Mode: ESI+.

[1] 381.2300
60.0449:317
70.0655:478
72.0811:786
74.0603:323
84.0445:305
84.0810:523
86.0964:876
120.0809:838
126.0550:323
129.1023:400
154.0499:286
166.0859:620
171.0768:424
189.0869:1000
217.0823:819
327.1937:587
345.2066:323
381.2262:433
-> Low-mass fragments fit 120.0809 C8H10N+, 86.0964 C5H12N+, 84.0810 C5H10N+, 84.0445 C4H6NO+, 74.0603 C3H8NO+, 72.0811 C4H10N+, 70.0655 C4H8N+, 60.0449 C2H6NO+. Retention 1.5 min.

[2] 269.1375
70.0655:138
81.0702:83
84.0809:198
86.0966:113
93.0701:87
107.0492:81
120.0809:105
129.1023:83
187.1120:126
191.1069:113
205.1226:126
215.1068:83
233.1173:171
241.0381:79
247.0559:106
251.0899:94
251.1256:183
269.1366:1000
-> Mass differences fit 2 H2O to 233.1173, 3 H2O to 215.1068, CH2O2 + H2O to 205.1226. Low-mass fragments fit 120.0809 C8H10N+, 93.0701 C7H9+, 86.0966 C5H12N+, 84.0809 C5H10N+, 81.0702 C6H9+, 70.0655 C4H8N+. Retention 2.1 min.

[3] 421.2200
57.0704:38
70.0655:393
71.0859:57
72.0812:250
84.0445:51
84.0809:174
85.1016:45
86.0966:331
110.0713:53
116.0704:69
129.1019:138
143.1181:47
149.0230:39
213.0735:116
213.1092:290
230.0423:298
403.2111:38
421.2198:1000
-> Low-mass fragments fit 116.0704 C5H10NO2+, 86.0966 C5H12N+, 85.1016 C6H13+, 84.0809 C5H10N+, 84.0445 C4H6NO+, 72.0812 C4H10N+, 71.0859 C5H11+, 70.0655 C4H8N+, 57.0704 C4H9+. Retention 1.6 min.

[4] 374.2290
70.0655:392 C4H8N+
72.0811:296 C4H10N+
74.0604:32
84.0446:44 C4H6NO+
84.0809:318 C5H10N+
86.0965:1000 C5H12N+
87.0999:33
91.0576:51
110.0714:185 C5H8N3+
116.0706:96 C5H10NO2+
120.0809:35
129.1021:382 C6H13N2O+
136.0756:38
148.0601:34
199.1803:308 C11H23N2O+
200.1831:39
227.1761:118 C12H23N2O2+
229.1550:238 C11H21N2O3+
-> Tentatively Ile-Ile-Glu, CCC(C)C(N)C(=O)NC(C(=O)NC(CCC(=O)O)C(=O)O)C(C)CC or a related isomer (C17H31N3O6, [M+H]+). Estimated probability 0.51. Retention 1.6 min.
Candidates for C17H31N3O6 [M+H]+, with the chance of each: Ile-Ile-Glu, CCC(C)C(N)C(=O)NC(C(=O)NC(CCC(=O)O)C(=O)O)C(C)CC 0.16 | Leu-Leu-Glu, CC(C)CC(N)C(=O)NC(CC(C)C)C(=O)NC(CCC(=O)O)C(=O)O 0.10 | Ile-Leu-Glu, CCC(C)C(N)C(=O)NC(CC(C)C)C(=O)NC(CCC(=O)O)C(=O)O 0.07 | Leu-Ile-Glu, CCC(C)C(NC(=O)C(N)CC(C)C)C(=O)NC(CCC(=O)O)C(=O)O 0.05 | something else 0.62

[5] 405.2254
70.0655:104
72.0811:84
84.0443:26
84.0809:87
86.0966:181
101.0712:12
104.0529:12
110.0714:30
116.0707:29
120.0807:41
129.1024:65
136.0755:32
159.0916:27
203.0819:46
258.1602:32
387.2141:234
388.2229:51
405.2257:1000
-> Formula candidates: C18H33N2O8+, score 0.20. Mass differences fit H2O to 387.2141. Low-mass fragments fit 159.0916 C10H11N2+, 120.0807 C8H10N+, 116.0707 C5H10NO2+, 101.0712 C4H9N2O+, 86.0966 C5H12N+, 84.0809 C5H10N+, 84.0443 C4H6NO+, 72.0811 C4H10N+, 70.0655 C4H8N+. Retention 2.0 min.

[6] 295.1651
55.0548:71 C4H7+
70.0655:68 C4H8N+
72.0812:130 C4H10N+
84.0809:71 C5H10N+
86.0966:1000 C5H12N+
87.0998:50
101.0597:103 C5H9O2+
101.0708:51 C4H9N2O+
120.0809:193 C8H10N+
129.1025:64 C6H13N2O+
136.0758:365 C8H10NO+
165.0547:47 C9H9O3+
166.0864:151 C9H12NO2+
177.1031:83 C10H13N2O+
182.0814:126 C9H12NO3+
195.1131:44 C10H15N2O2+
223.1083:42 C11H15N2O3+ (loss of C4H8O)
295.1662:284 C15H23N2O4+ (precursor)
-> Likely H-Tyr-Leu-OH, CC(C)CC(NC(=O)C(N)Cc1ccc(O)cc1)C(=O)O or a close isomer (C15H22N2O4, [M+H]+). Class: Carboxylic acids and derivatives. Estimated probability 0.74. Retention 1.5 min.

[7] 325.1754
83.0857:46 C6H11+
126.0914:91 C7H12NO+
136.0757:98 C8H10NO+
164.0707:1000 C9H10NO2+
165.0742:108
182.0813:750 C9H12NO3+
183.0847:85
-> Tentative composition C16H25N2O5+. This spectrum alone may not be enough to confirm it. Estimated probability 0.72. Retention 2.4 min.

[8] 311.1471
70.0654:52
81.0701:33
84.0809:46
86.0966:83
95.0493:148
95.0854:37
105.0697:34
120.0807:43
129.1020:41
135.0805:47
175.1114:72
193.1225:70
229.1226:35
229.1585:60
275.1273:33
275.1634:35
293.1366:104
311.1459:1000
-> Mass differences fit H2O to 293.1366, 2 H2O to 275.1273. Low-mass fragments fit 120.0807 C8H10N+, 105.0697 C8H9+, 95.0854 C7H11+, 86.0966 C5H12N+, 84.0809 C5H10N+, 81.0701 C6H9+, 70.0654 C4H8N+. Retention 2.2 min.

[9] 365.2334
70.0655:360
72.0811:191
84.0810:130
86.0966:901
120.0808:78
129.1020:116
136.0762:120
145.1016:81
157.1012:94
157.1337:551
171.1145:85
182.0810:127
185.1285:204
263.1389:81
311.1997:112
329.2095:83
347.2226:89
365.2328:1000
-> Low-mass fragments fit 157.1012 C12H13+, 145.1016 C11H13+, 136.0762 C8H10NO+, 120.0808 C8H10N+, 86.0966 C5H12N+, 84.0810 C5H10N+, 72.0811 C4H10N+, 70.0655 C4H8N+. Retention 2.0 min.

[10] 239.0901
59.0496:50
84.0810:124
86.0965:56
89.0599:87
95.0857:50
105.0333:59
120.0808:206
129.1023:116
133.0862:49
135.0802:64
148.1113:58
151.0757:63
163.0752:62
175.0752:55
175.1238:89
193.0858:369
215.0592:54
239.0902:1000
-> Mass differences fit CH2O2 to 193.0858, CH2O2 + H2O to 175.0752. Low-mass fragments fit 120.0808 C8H10N+, 95.0857 C7H11+, 89.0599 C4H9O2+, 86.0965 C5H12N+, 84.0810 C5H10N+, 59.0496 C3H7O+. Retention 1.9 min.

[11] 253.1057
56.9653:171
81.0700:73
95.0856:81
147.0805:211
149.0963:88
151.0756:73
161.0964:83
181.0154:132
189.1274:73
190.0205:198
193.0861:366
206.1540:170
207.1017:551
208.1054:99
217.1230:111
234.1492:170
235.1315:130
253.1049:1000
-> Tentative composition C11H18NaO5+. Another ion of the same compound would help confirm this. Retention 2.5 min.

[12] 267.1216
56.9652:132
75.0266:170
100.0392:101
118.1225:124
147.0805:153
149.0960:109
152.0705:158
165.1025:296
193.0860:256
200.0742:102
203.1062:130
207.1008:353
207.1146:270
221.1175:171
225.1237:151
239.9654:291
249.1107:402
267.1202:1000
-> Mass differences fit H2O to 249.1107, CH2O2 to 221.1175, C2H4O2 to 207.1008, CH2O2 + H2O to 203.1062. Low-mass fragments fit 118.1225 C6H16NO+, 100.0392 C4H6NO2+. Retention 2.4 min.

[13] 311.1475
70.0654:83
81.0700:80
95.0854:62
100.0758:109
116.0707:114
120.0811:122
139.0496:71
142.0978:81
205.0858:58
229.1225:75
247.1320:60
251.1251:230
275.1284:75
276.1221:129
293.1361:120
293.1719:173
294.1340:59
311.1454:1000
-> Mass differences fit H2O to 293.1361, CH2O2 + H2O to 247.1320. Low-mass fragments fit 139.0496 C6H7N2O2+, 120.0811 C8H10N+, 116.0707 C5H10NO2+, 95.0854 C7H11+, 81.0700 C6H9+, 70.0654 C4H8N+. Retention 2.5 min.

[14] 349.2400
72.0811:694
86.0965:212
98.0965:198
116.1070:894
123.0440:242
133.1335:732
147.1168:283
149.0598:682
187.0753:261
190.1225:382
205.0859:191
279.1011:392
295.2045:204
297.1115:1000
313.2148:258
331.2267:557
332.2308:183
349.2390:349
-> Low-mass fragments fit 147.1168 C11H15+, 133.1335 C6H17N2O+, 98.0965 C6H12N+, 86.0965 C5H12N+, 72.0811 C4H10N+. Retention 2.2 min.

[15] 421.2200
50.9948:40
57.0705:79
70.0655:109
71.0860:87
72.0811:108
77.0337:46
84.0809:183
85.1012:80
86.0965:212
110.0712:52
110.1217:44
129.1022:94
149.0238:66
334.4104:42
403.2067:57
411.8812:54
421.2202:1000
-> Low-mass fragments fit 86.0965 C5H12N+, 85.1012 C6H13+, 84.0809 C5H10N+, 72.0811 C4H10N+, 71.0860 C5H11+, 70.0655 C4H8N+, 57.0705 C4H9+. Retention 1.4 min.

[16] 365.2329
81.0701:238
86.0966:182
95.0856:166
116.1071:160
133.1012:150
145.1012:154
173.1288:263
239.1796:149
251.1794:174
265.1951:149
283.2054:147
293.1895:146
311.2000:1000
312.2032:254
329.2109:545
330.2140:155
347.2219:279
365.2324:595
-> Mass differences fit H2O to 347.2219, 2 H2O to 329.2109, 3 H2O to 311.2000. Low-mass fragments fit 145.1012 C11H13+, 133.1012 C10H13+, 95.0856 C7H11+, 86.0966 C5H12N+, 81.0701 C6H9+. Retention 2.5 min.

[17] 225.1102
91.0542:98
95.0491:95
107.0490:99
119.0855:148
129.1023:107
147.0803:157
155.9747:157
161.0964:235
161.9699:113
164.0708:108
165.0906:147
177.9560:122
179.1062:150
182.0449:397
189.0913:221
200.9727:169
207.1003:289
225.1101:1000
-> Mass differences fit H2O to 207.1003. Low-mass fragments fit 119.0855 C9H11+, 91.0542 C7H7+. Retention 2.1 min.

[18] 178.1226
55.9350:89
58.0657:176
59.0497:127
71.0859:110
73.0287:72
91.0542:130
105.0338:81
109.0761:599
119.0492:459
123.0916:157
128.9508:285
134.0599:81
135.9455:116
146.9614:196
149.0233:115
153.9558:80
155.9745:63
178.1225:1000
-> Ion C11H16NO+, likely [M+H]+ of C11H15NO; structure open. Retention 1.4 min.

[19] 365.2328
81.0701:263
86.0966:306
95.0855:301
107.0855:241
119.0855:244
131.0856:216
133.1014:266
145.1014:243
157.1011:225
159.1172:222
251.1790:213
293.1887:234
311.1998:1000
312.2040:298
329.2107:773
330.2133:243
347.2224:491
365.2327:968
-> Mass differences fit H2O to 347.2224, 2 H2O to 329.2107, 3 H2O to 311.1998. Low-mass fragments fit 159.1172 C12H15+, 157.1011 C12H13+, 145.1014 C11H13+, 133.1014 C10H13+, 131.0856 C10H11+, 119.0855 C9H11+, 107.0855 C8H11+, 95.0855 C7H11+, 86.0966 C5H12N+, 81.0701 C6H9+. Retention 2.3 min.

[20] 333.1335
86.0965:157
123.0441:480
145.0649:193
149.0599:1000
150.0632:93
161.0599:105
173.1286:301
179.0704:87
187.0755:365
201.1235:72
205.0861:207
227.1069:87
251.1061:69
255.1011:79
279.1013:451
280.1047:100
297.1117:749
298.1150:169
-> Mass differences fit 2 H2O to 297.1117, 3 H2O to 279.1013, C6H10O4 to 187.0755. Low-mass fragments fit 86.0965 C5H12N+. Retention 2.2 min.

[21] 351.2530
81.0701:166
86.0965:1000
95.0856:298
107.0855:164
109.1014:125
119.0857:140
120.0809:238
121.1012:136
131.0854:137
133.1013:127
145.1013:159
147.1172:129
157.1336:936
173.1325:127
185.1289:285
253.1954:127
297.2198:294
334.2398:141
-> Low-mass fragments fit 173.1325 C13H17+, 147.1172 C11H15+, 145.1013 C11H13+, 133.1013 C10H13+, 131.0854 C10H11+, 121.1012 C9H13+, 120.0809 C8H10N+, 119.0857 C9H11+, 109.1014 C8H13+, 107.0855 C8H11+, 95.0856 C7H11+, 86.0965 C5H12N+, 81.0701 C6H9+. Retention 2.4 min.

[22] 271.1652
56.9653:58
70.0654:97 C4H8N+
72.0812:54 C4H10N+
81.0701:31 C6H9+
84.0810:81 C5H10N+
86.0965:121 C5H12N+
105.0698:31 C8H9+
115.9638:34
116.0707:38 C5H10NO2+
120.0805:32 C8H10N+
129.1020:32 C6H13N2O+
136.0757:73 C8H10NO+
144.1018:37 C7H14NO2+
154.0862:43 C8H12NO2+
207.0541:32
222.1127:123 C12H16NO3+ (loss of CH7NO)
223.1204:66 C12H17NO3+•
271.1650:1000 C13H23N2O4+ (precursor)
-> Tentative composition C13H23N2O4+. Another ion of the same compound would help confirm this. Estimated probability 0.65. Retention 1.8 min.

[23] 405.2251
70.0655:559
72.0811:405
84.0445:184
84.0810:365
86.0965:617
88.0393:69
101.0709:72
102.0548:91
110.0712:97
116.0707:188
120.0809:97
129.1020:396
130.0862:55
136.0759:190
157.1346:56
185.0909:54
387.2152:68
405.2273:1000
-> Formula candidates: C18H33N2O8+, score 0.16. Mass differences fit H2O to 387.2152. Low-mass fragments fit 157.1346 C8H17N2O+, 120.0809 C8H10N+, 116.0707 C5H10NO2+, 102.0548 C4H8NO2+, 101.0709 C4H9N2O+, 88.0393 C3H6NO2+, 86.0965 C5H12N+, 84.0810 C5H10N+, 84.0445 C4H6NO+, 72.0811 C4H10N+, 70.0655 C4H8N+. Retention 1.8 min.

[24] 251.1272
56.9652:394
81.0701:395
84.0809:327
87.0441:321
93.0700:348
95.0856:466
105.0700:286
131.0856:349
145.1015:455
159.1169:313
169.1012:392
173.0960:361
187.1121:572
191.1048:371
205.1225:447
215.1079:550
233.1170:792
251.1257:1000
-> Mass differences fit H2O to 233.1170, CH2O2 to 205.1225, CH2O2 + H2O to 187.1121, C6H10O4 to 105.0700. Low-mass fragments fit 159.1169 C12H15+, 145.1015 C11H13+, 131.0856 C10H11+, 105.0700 C8H9+, 95.0856 C7H11+, 93.0700 C7H9+, 87.0441 C4H7O2+, 84.0809 C5H10N+, 81.0701 C6H9+. Retention 2.3 min.

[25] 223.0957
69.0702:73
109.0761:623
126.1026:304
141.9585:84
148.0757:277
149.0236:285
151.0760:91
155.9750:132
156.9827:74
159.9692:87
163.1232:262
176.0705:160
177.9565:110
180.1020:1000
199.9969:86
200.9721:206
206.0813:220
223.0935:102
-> The ion is C12H15O4+. This scan alone may not settle the call. Some main peaks are unassigned, so the spectrum may be mixed. Retention 1.9 min.

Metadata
Source: Rattus norvegicus
Instrument: Q Exactive
Material: feces
Project: ONR RatStudy
MassIVE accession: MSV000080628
